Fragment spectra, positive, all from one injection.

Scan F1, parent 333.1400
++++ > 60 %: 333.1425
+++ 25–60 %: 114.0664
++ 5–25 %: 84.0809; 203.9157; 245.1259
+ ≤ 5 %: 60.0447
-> Low-mass fragments fit 114.0664 C4H8N3O+, 84.0809 C5H10N+, 60.0447 C2H6NO+. Commonly read as 84.0809 (lysine or pipecolate immonium), though other structures fit. Ranked ion formulas (unconfirmed): C12H21N4O7+ 0.44. tR 0.8 min.

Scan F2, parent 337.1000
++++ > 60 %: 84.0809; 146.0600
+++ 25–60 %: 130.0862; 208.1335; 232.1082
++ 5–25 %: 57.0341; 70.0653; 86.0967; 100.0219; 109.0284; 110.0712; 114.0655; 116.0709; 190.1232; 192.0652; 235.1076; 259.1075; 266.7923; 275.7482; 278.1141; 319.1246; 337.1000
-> Low-mass fragments fit 130.0862 C6H12NO2+, 116.0709 C5H10NO2+, 110.0712 C5H8N3+, 109.0284 C6H5O2+, 86.0967 C5H12N+, 84.0809 C5H10N+, 70.0653 C4H8N+, 57.0341 C3H5O+. Commonly read as 84.0809 (lysine or pipecolate immonium), though other structures fit. tR 0.6 min.

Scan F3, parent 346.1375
++++ > 60 %: 346.1371 [C15H21N3NaO5+ (precursor)]
+++ 25–60 %: 249.0843 [C10H14N2NaO4+ (C5H7NO lost)]
++ 5–25 %: 70.0654 [C4H8N+]; 72.0813 [C4H10N+]; 84.0808 [C5H10N+]; 86.0965 [C5H12N+]; 114.0663 [C4H8N3O+]; 130.0863 [C6H12NO2+]; 138.0528 [C5H9NNaO2+]; 185.1649; 231.0742 [C10H12N2NaO3+ (C5H9NO2 lost)]
+ ≤ 5 %: 87.1086; 88.8879; 300.1566
-> Tentative composition C15H21N3NaO5+. tR 0.6 min.

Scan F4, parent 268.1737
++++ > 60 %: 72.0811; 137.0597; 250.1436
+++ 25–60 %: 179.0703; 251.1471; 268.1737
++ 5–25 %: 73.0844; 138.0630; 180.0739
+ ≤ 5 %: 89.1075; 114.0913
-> [M+H]+ of C14H22N2O3; best candidate, uncertain: COc1cc(CCC(=O)NCCCCN)ccc1O. Likely class: Phenols. What was isolated is the M+1 isotope of that ion. tR 0.9 min.

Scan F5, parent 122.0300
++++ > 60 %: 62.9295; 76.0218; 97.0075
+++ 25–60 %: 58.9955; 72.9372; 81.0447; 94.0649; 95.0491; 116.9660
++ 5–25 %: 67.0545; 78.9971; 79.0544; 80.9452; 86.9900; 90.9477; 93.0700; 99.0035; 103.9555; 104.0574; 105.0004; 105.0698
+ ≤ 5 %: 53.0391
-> Not annotated. tR 0.9 min.

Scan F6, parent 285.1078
++++ > 60 %: 84.0809 [C5H10N+]; 208.0606 [C10H10NO4+ (C2H7NO2 lost)]; 250.0707 [C12H12NO5+ (H2O + NH3 lost)]
+++ 25–60 %: 70.0655 [C4H8N+]; 110.0712; 130.0865 [C6H12NO2+ (C6H5NO4 lost)]; 156.0812 [C11H10N+ (CH7NO6 lost)]; 180.0659 [C9H10NO3+ (C3H7NO3 lost)]; 185.0918 [C8H13N2O3+ (C4H4O3 lost)]; 238.1544
++ 5–25 %: 86.0966 [C5H12N+ (C7H5NO6 lost)]; 140.0703 [C7H10NO2+ (C5H7NO4 lost)]; 180.1141; 182.0806 [C9H12NO3+ (C3H5NO3 lost)]; 194.0820 [C10H12NO3+ (C2H5NO3 lost)]; 207.0766 [C10H11N2O3+ (C2H6O3 lost)]; 210.0885; 222.0761 [C11H12NO4+ (CH5NO2 lost)]; 225.0877 [C10H13N2O4+ (C2H4O2 lost)]; 232.0608 [C12H10NO4+ (2 H2O + NH3 lost)]; 239.1371; 239.1584
-> Tentative composition C12H17N2O6+. tR 0.6 min.

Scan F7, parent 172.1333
++++ > 60 %: 154.1226 [C9H16NO+ (H2O lost)]
+++ 25–60 %: 56.0499 [C3H6N+ (C6H12O2 lost)]; 109.1013 [C8H13+ (CH5NO2 lost)]
++ 5–25 %: 67.0545 [C5H7+ (C4H11NO2 lost)]; 69.0702 [C5H9+ (C4H9NO2 lost)]; 72.0447 [C3H6NO+ (C6H12O lost)]; 84.0809 [C5H10N+ (C4H8O2 lost)]; 89.0711; 91.0546 [C7H7+ (C2H11NO2 lost)]; 95.0856 [C7H11+ (C2H7NO2 lost)]; 116.0496; 148.9771; 172.1323 [C9H18NO2+ (precursor)]
+ ≤ 5 %: 55.0548 [C4H7+ (C5H11NO2 lost)]; 93.0697 [C7H9+ (C2H9NO2 lost)]; 114.0908; 116.0707 [C5H10NO2+ (C4H8 lost)]; 117.9587; 119.0860 [C9H11+ (2 H2O + NH3 lost)]; 130.9666; 136.1113 [C9H14N+ (2 H2O lost)]; 139.1695
-> [M+H]+ of C9H17NO2; best candidate, uncertain: gabapentin, NCC1(CC(=O)O)CCCCC1. tR 1.1 min.
Possible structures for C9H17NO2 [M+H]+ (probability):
gabapentin, NCC1(CC(=O)O)CCCCC1, p=67%
other, p=33%

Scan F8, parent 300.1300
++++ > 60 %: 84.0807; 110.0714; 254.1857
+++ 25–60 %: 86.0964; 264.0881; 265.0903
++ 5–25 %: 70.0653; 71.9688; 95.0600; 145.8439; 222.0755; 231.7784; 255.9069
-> Low-mass fragments fit 110.0714 C5H8N3+, 95.0600 C5H7N2+, 86.0964 C5H12N+, 84.0807 C5H10N+, 70.0653 C4H8N+. Commonly read as 110.0714 (histidine immonium), 86.0964 (leucine or isoleucine immonium), 84.0807 (lysine or pipecolate immonium), though other structures fit. tR 0.8 min.

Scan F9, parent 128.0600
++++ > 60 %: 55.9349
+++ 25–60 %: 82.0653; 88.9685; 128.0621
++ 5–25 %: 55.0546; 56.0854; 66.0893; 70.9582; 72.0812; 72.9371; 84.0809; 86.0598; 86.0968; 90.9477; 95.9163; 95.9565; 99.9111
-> Low-mass fragments fit 82.0653 C5H8N+, 55.0546 C4H7+. tR 1.3 min.

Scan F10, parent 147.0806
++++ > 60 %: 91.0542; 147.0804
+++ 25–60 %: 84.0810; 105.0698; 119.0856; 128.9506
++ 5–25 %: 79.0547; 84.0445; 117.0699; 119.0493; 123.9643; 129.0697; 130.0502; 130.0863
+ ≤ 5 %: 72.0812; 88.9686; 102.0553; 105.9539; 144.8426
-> Precursor loses H2O to 129.0697, CO to 119.0856, C2H4 to 119.0493, C2H2O to 105.0698. Low-mass fragments fit 129.0697 C10H9+, 119.0856 C9H11+, 117.0699 C9H9+, 105.0698 C8H9+, 91.0542 C7H7+, 84.0810 C5H10N+, 79.0547 C6H7+, 72.0812 C4H10N+. Commonly read as 91.0542 (benzyl or tropylium), 84.0810 (lysine or pipecolate immonium), though other structures fit. tR 1.3 min.

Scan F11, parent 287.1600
++++ > 60 %: 84.0809 [C5H10N+]
+++ 25–60 %: 130.0860 [C6H12NO2+ (C7H11NO3 lost)]
++ 5–25 %: 70.0655 [C4H8N+]; 147.1124 [C6H15N2O2+ (C7H8O3 lost)]; 287.1602 [C13H23N2O5+ (precursor)]
-> Tentative composition C13H23N2O5+. tR 0.8 min.

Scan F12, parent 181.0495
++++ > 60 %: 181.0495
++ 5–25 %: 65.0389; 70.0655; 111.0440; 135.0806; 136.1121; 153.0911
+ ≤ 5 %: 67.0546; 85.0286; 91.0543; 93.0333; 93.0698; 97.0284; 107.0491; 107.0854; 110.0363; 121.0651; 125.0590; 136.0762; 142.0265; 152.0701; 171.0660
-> Precursor loses C2H2O3 to 107.0491. Low-mass fragments fit 121.0651 C8H9O+, 111.0440 C6H7O2+, 107.0491 C7H7O+, 97.0284 C5H5O2+, 93.0698 C7H9+, 93.0333 C6H5O+, 91.0543 C7H7+, 85.0286 C4H5O2+, 67.0546 C5H7+, 65.0389 C5H5+. Commonly read as 91.0543 (benzyl or tropylium), though other structures fit. tR 0.7 min.

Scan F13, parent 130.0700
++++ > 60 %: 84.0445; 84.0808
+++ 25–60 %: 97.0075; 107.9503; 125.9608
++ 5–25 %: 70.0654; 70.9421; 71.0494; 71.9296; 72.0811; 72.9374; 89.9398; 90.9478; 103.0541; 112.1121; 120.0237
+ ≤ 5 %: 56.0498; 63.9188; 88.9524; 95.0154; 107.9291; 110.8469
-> Low-mass fragments fit 84.0808 C5H10N+, 72.0811 C4H10N+, 70.0654 C4H8N+. Commonly read as 84.0808 (lysine or pipecolate immonium), though other structures fit. tR 0.9 min.

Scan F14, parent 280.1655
++++ > 60 %: 280.1657 [C14H22N3O3+ (precursor)]
+++ 25–60 %: 84.0806 [C5H10N+ (C9H12N2O3 lost)]
++ 5–25 %: 70.0655 [C4H8N+]; 109.0762 [C6H9N2+ (C8H13NO3 lost)]; 175.1228 [C11H15N2+ (C3H7NO3 lost)]; 192.1499 [C11H18N3+ (C3H4O3 lost)]; 193.1339 [C11H17N2O+ (C3H5NO2 lost)]; 197.1251; 238.1560; 249.2147
+ ≤ 5 %: 60.0420; 61.9856; 113.9862; 169.8467; 236.1772
-> Ion C14H22N3O3+, likely [M+H]+ of C14H21N3O3; structure open. tR 0.9 min.

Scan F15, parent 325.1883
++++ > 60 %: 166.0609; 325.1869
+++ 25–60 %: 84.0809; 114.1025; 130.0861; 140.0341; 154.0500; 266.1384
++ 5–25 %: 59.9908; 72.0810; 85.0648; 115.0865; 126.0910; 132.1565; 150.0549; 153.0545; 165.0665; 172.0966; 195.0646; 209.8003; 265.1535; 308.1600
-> Low-mass fragments fit 172.0966 C8H14NO3+, 154.0500 C7H8NO3+, 140.0341 C6H6NO3+, 130.0861 C6H12NO2+, 126.0910 C7H12NO+, 115.0865 C5H11N2O+, 114.1025 C5H12N3+, 85.0648 C5H9O+, 84.0809 C5H10N+, 72.0810 C4H10N+. Commonly read as 84.0809 (lysine or pipecolate immonium), though other structures fit. tR 0.8 min.

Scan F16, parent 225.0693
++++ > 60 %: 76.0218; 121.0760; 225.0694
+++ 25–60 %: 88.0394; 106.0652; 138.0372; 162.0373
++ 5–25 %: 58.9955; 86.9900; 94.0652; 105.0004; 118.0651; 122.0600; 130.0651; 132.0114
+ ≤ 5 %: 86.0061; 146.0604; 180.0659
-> Ranked ion formulas (unconfirmed): C10H13N2O2S+ 0.73. Top candidate: [M+H]+ of C10H12N2O2S. Assuming C10H13N2O2S+: assigned ions: 162.0373 C9H8NS+, 138.0372 C7H8NS+, 132.0114 C4H6NO2S+, 130.0651 C9H8N+, 122.0600 C7H8NO+, 121.0760 C7H9N2+, 118.0651 C8H8N+, 106.0652 C7H8N+, 105.0004 C3H5O2S+, 94.0652 C6H8N+, 88.0394 C3H6NO2+, 86.9900 C3H3OS+, 86.0061 C3H4NS+, 76.0218 C2H6NS+, 58.9955 C2H3S+. tR 0.8 min.

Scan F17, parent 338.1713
++++ > 60 %: 338.1704 [C16H24N3O5+ (precursor)]
+++ 25–60 %: 84.0810 [C5H10N+]; 167.0814 [C8H11N2O2+ (C8H13NO3 lost)]
++ 5–25 %: 126.0914 [C7H12NO+]; 130.0866 [C6H12NO2+]
+ ≤ 5 %: 69.0704; 70.0651 [C4H8N+]; 83.9878; 85.0649 [C5H9O+]; 86.0964 [C5H12N+]; 95.0610 [C5H7N2+]; 238.9002; 296.1625; 313.6800; 330.3777
-> Tentative composition C16H24N3O5+. tR 0.6 min.

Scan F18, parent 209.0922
++++ > 60 %: 70.0655 [C4H8N+ (C6H5NO3 lost)]; 181.0971 [C9H13N2O2+ (CO lost)]; 209.0930 [C10H13N2O3+ (precursor)]
+++ 25–60 %: 84.0446 [C4H6NO+ (C6H7NO2 lost)]
++ 5–25 %: 84.0808 [C5H10N+ (C5H3NO3 lost)]; 98.0594 [C5H8NO+ (C5H5NO2 lost)]; 109.0759 [C6H9N2+ (C4H4O3 lost)]; 126.0556 [C6H8NO2+ (C4H5NO lost)]; 149.0598 [C9H9O2+ (CH4N2O lost)]; 149.0709 [C8H9N2O+ (C2H4O2 lost)]; 163.0379; 164.0699 [C9H10NO2+ (CH3NO lost)]; 164.1077; 165.0660 [C8H9N2O2+ (C2H4O lost)]; 167.0692; 177.0549; 180.0661 [C9H10NO3+ (CH3N lost)]; 181.0352; 181.0698; 191.0828; 192.0294
+ ≤ 5 %: 94.0656 [C6H8N+ (C4H5NO3 lost)]
-> Tentatively PyroGlu-Pro, O=C1CCC(C(=O)N2CCCC2C(=O)O)N1 or a related isomer (C10H14N2O4, [M+H-H2O]+). tR 0.6 min.
Possible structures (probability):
PyroGlu-Pro, O=C1CCC(C(=O)N2CCCC2C(=O)O)N1 as [M+H-H2O]+, p=15%
Cyclo(Pro-Glu), O=C(O)CCC1NC(=O)C2CCCN2C1=O as [M+H-H2O]+, p=8%
1,7-diazatricyclo[7.3.0.03,7]dodecane-2,6,8-trione, O=C1C2CCC(=O)N2C(=O)C2CCCN12 as [M+H]+, p=5%
other, p=72%

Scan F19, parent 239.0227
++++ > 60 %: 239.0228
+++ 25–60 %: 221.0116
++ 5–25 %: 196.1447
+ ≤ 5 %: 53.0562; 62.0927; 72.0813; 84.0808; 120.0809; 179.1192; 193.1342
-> Precursor loses H2O to 221.0116. tR 1.2 min.

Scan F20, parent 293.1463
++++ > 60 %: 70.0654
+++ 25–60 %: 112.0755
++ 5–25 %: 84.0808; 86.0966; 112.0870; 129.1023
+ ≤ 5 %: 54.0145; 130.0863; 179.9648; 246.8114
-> Low-mass fragments fit 129.1023 C6H13N2O+, 112.0870 C5H10N3+, 112.0755 C6H10NO+, 86.0966 C5H12N+, 84.0808 C5H10N+, 70.0654 C4H8N+. Commonly read as 70.0654 (proline immonium), though other structures fit. tR 1.0 min.

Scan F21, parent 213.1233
++++ > 60 %: 70.0654 [C4H8N+ (C6H9NO3 lost)]
+++ 25–60 %: 213.1236 [C10H17N2O3+ (precursor)]
++ 5–25 %: 72.0810 [C4H10N+ (C6H7NO3 lost)]; 84.0810 [C5H10N+ (C5H7NO3 lost)]; 88.0758 [C4H10NO+ (C6H7NO2 lost)]; 110.0711; 116.0709 [C5H10NO2+ (C5H7NO lost)]; 196.1449; 207.8873
-> Tentatively Pro-Pro, O=C(O)C1CCCN1C(=O)C1CCCN1 or a related isomer (C10H16N2O3, [M+H]+). Likely class: Carboxylic acids and derivatives. tR 1.0 min.
Possible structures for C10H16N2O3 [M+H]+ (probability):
Pro-Pro, O=C(O)C1CCCN1C(=O)C1CCCN1, p=60%
other, p=40%

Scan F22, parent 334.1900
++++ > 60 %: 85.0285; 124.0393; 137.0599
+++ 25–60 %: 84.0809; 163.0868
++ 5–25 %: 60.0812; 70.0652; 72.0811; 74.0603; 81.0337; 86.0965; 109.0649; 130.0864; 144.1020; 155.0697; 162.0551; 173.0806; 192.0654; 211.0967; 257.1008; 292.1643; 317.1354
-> Low-mass fragments fit 144.1020 C7H14NO2+, 130.0864 C6H12NO2+, 124.0393 C6H6NO2+, 109.0649 C7H9O+, 86.0965 C5H12N+, 85.0285 C4H5O2+, 84.0809 C5H10N+, 81.0337 C5H5O+, 74.0603 C3H8NO+, 72.0811 C4H10N+, 70.0652 C4H8N+, 60.0812 C3H10N+. Commonly read as 86.0965 (leucine or isoleucine immonium), 85.0285 (the acylcarnitine marker), 84.0809 (lysine or pipecolate immonium), though other structures fit. tR 0.6 min.

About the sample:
Species: Mus musculus
Mass spectrometer: Q Exactive
Strain: C57BL/6N
Method: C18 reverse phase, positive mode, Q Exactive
Material: feces
Treatment: vehicle (borate-buffered saline)
Setting: normal light:dark cycle
Time: day 62
Latitude and longitude as deposited: 40.10 N, 107.25 W
Social defeat: SD
Data set: ONR Primary - Stool
Tags: GNPS, stool, sleep, metabolomics
Repository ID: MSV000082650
